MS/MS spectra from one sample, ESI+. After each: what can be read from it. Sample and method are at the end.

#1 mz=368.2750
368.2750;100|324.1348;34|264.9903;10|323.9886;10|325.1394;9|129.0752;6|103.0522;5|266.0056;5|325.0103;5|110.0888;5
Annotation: Formula: undetermined. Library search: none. Retention time: 508 s.

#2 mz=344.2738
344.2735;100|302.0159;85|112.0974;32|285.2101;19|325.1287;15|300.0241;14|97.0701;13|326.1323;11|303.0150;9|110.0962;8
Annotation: Fragments with one fitting formula: 110.0962 C7H12N+. Formula: undetermined. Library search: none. Retention time: 510 s.

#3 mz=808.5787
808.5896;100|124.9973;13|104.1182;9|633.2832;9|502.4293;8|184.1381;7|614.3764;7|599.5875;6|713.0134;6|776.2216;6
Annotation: Ion formula probably C46H83NO8P+. This scan alone may not settle the call. Retention time: 516 s.

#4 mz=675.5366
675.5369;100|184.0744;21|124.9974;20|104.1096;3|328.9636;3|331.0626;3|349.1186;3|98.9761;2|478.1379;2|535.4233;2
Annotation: Likely the lipid SM 32:1;O2 (C37H75N2O6P, [M+H]+). Retention time: 521 s.

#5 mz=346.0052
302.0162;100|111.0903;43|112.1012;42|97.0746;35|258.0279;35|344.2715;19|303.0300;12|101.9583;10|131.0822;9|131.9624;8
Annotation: Losses from the precursor: CO2 to 302.0162. Formula: undetermined. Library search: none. Retention time: 522 s.

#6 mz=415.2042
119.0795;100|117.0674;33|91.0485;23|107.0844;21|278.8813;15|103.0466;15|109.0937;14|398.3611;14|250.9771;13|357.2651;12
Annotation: Ion formula probably C22H32NaO6+. This scan alone may not settle the call. Much of the strong signal is not assigned to this ion. Retention time: 524 s.

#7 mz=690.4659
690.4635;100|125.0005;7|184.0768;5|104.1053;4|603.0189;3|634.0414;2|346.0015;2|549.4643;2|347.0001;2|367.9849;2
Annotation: Ion formula probably C36H69NO9P+. This scan alone may not settle the call. Retention time: 526 s.

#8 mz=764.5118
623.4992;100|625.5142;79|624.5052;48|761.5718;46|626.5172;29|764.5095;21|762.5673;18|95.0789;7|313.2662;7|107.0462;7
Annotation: Losses from the precursor: C2H8NO4P to 623.4992. Ion formula probably C43H75NO8P+. Retention time: 534 s.

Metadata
Sample origin: Homo sapiens
Acquired on: micrOTOF-Q II
Study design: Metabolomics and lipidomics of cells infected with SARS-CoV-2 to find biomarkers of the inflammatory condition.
Method: HPLC-MS, micrOTOF-Q II
Data set: Study on the metabolomics and lipidomics approach of cells infected by SARS-CoV-2 virus (Brazil)
Tags: mass spectrometry, metabolomics, lipidomics, SARS-CoV-2
Repository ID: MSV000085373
